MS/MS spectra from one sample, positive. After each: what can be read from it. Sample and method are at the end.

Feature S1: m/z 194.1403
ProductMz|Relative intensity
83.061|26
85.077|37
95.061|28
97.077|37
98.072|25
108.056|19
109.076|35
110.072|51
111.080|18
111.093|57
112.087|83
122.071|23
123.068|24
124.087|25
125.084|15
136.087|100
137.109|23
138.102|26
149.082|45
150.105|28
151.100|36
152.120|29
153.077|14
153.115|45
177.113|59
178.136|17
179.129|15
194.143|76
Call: Mass differences fit C2H7N to 149.082. Ranked ion formulas (unconfirmed): C9H16N5+, score 0.61. If right, neutral C9H15N5, [M+H]+. Under C9H16N5+: peaks explained: 149.082 C7H9N4+, 136.087 C7H10N3+, 112.087 C5H10N3+, 110.072 C5H8N3+. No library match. It comes off at 599 s.

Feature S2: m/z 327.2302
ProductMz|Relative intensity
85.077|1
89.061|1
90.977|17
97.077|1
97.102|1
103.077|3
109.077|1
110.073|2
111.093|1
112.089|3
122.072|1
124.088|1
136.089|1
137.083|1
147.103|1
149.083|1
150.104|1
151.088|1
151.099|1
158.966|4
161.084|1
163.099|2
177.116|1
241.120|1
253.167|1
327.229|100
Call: Low-mass fragments fit 111.093 C6H11N2+, 109.077 C6H9N2+, 89.061 C4H9O2+, 85.077 C4H9N2+. No formula scored well. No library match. It comes off at 600 s.

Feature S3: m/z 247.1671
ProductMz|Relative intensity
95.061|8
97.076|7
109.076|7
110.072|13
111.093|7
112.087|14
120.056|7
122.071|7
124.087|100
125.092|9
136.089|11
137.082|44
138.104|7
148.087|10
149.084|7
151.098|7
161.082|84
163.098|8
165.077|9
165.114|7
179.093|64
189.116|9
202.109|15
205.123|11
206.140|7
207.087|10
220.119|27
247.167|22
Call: Best ion formula, uncertain: C12H19N6+. This spectrum alone may not be enough to confirm it. It comes off at 601 s.

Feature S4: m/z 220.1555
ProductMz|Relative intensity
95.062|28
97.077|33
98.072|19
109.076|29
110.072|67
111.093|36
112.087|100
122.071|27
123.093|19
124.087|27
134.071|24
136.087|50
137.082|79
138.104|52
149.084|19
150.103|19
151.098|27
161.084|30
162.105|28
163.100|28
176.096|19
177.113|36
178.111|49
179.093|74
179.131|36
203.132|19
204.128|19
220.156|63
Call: Best ion formula, uncertain: C11H18N5+. It comes off at 601 s.

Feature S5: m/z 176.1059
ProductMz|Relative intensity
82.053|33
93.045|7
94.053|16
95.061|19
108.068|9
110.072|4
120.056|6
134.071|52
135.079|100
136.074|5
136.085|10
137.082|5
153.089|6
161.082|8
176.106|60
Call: Low-mass fragments fit 134.071 C7H8N3+, 120.056 C6H6N3+. No formula scored well. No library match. It comes off at 601 s.

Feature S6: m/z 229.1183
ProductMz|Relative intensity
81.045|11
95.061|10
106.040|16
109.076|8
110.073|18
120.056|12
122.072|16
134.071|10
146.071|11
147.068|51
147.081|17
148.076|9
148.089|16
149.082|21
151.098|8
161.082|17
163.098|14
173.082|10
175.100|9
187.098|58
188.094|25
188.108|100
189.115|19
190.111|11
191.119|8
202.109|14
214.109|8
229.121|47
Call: Mass differences fit HCN to 202.109. Fragment formulas: 189.115 C10H13N4+, 188.094 C9H10N5+, 187.098 C10H11N4+, 161.082 C8H9N4+, 149.082 C7H9N4+, 106.040 C5H4N3+. Best ion formula, uncertain: C11H13N6+. It comes off at 602 s.

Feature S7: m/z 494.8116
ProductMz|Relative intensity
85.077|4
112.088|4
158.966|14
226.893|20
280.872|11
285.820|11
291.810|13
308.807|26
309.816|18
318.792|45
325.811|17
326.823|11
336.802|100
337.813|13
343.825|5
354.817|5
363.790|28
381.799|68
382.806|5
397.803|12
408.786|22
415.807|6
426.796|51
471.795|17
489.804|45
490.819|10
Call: Reads as inorganic or metal-containing ion. It comes off at 603 s.

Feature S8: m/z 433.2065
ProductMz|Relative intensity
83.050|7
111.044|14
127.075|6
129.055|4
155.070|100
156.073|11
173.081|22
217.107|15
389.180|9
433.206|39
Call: Assigned ions: 217.107 C10H17O5+, 173.081 C8H13O4+, 155.070 C8H11O3+. [M+H]+ of C20H32O10; best candidate, uncertain: 1,4,7,14,17,20-hexaoxacyclohexacosane-8,13,21,26-tetrone, O=C1CCCCC(=O)OCCOCCOC(=O)CCCCC(=O)OCCOCCO1. Class: Carboxylic acids and derivatives. It comes off at 603 s.
Candidates for C20H32O10 [M+H]+, with the chance of each: 1,4,7,14,17,20-hexaoxacyclohexacosane-8,13,21,26-tetrone, O=C1CCCCC(=O)OCCOCCOC(=O)CCCCC(=O)OCCOCCO1 (0.67); something else (0.33)

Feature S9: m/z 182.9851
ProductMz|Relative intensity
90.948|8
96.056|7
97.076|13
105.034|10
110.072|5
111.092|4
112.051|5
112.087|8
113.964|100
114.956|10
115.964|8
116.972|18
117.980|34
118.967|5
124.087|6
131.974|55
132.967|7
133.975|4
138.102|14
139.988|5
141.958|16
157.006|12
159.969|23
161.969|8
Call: Reads as inorganic or metal-containing ion. It comes off at 603 s.

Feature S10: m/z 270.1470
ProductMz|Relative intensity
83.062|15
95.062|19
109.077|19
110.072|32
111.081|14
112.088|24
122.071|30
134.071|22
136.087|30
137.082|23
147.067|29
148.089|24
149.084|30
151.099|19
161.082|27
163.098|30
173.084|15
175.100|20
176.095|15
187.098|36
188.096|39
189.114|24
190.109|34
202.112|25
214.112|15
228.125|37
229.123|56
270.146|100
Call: Low-mass fragments fit 136.087 C7H10N3+, 134.071 C7H8N3+, 122.071 C6H8N3+. No formula scored well. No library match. It comes off at 604 s.

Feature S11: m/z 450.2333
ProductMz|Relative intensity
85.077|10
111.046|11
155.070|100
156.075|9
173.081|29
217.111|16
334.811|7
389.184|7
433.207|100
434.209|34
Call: Peaks explained: 433.207 C20H33O10+, 389.184 C18H29O9+, 173.081 C8H13O4+, 155.070 C8H11O3+. Likely 1,4,7,14,17,20-hexaoxacyclohexacosane-8,13,21,26-tetrone, O=C1CCCCC(=O)OCCOCCOC(=O)CCCCC(=O)OCCOCCO1 (C20H32O10, [M+NH4]+). Class: Carboxylic acids and derivatives. It comes off at 604 s.
Candidates for C20H32O10 [M+NH4]+, with the chance of each: 1,4,7,14,17,20-hexaoxacyclohexacosane-8,13,21,26-tetrone, O=C1CCCCC(=O)OCCOCCOC(=O)CCCCC(=O)OCCOCCO1 (0.73); something else (0.27)

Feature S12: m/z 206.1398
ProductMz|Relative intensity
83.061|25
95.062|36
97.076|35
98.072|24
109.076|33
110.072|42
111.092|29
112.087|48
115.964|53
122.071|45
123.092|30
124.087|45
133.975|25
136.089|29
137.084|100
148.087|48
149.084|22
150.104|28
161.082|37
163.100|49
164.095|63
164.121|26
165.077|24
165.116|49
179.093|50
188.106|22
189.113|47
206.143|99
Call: Mass differences fit NH3 to 189.113, C2H7N to 161.082. Low-mass fragments fit 148.087 C8H10N3+, 124.087 C6H10N3+, 122.071 C6H8N3+, 112.087 C5H10N3+, 110.072 C5H8N3+. Often a marker: 110.072 (histidine immonium); isomers are possible. No formula scored well. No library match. It comes off at 605 s.

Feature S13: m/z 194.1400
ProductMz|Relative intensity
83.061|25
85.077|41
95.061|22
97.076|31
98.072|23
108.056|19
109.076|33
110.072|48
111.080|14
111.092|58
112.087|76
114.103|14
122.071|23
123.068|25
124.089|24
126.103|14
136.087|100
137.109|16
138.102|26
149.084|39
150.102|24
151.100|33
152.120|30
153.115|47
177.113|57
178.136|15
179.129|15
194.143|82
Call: Mass differences fit NH3 to 177.113, C2H7N to 149.084. Ranked ion formulas (unconfirmed): C9H16N5+, score 0.89. If right, neutral C9H15N5, [M+H]+. Under C9H16N5+: fragments: 136.087 C7H10N3+, 112.087 C5H10N3+, 111.092 C6H11N2+. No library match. It comes off at 605 s.

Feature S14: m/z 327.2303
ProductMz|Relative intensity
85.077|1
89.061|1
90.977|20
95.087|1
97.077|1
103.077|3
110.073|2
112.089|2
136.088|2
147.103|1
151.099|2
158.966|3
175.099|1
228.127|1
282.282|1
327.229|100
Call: Best ion formula, uncertain: C20H32NaO2+. Another ion of the same compound would help confirm this. It comes off at 606 s.

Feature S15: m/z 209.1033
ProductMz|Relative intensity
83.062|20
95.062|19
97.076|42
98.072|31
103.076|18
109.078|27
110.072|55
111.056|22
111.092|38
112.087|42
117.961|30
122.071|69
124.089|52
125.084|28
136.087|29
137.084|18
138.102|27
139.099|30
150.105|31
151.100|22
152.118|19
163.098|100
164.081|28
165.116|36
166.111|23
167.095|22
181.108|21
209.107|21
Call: Mass differences fit CO to 181.108, CH3NO to 164.081, CH2O2 to 163.098. Assigned ions: 163.098 C8H11N4+, 122.071 C6H8N3+, 110.072 C5H8N3+. Best ion formula, uncertain: C9H13N4O2+. It comes off at 606 s.

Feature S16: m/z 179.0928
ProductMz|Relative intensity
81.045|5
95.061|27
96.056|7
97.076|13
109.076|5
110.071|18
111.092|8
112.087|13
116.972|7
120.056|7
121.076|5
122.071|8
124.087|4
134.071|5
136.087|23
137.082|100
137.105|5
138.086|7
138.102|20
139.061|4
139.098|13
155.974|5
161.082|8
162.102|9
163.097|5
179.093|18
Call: Mass differences fit C2H2O to 137.082, HNCO to 136.087. Likely formula C8H10N4O ([M+H]+, ion C8H11N4O+). It comes off at 607 s.

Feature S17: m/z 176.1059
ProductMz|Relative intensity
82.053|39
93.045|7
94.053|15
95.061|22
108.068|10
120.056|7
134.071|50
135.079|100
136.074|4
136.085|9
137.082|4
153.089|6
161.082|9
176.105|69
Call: Low-mass fragments fit 134.071 C7H8N3+, 120.056 C6H6N3+. No formula scored well. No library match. It comes off at 608 s.

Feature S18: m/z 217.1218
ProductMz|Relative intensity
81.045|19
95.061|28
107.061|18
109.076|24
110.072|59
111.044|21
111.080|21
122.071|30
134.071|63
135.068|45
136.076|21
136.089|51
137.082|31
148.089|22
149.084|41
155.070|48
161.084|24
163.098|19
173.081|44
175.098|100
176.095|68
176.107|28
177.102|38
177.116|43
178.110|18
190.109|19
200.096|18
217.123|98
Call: Best ion formula, uncertain: C14H17O2+. This spectrum alone may not be enough to confirm it. Much of the strong signal is not assigned to this ion. It comes off at 608 s.

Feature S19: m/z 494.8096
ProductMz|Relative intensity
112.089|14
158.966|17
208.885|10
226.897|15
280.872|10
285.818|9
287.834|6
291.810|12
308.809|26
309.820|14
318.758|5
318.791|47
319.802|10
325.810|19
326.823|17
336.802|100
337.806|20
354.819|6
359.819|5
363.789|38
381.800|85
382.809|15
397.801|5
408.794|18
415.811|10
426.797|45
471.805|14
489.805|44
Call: Reads as inorganic or metal-containing ion. It comes off at 609 s.

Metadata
Organism or sample type: Homo sapiens
Mass spectrometer: Q Exactive
Study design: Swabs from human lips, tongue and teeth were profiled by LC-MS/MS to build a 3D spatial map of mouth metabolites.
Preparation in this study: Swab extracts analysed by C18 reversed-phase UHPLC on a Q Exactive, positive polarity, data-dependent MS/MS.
Material: mouth swab
Method: C18 RP-UHPLC, Q Exactive, positive mode
Dataset: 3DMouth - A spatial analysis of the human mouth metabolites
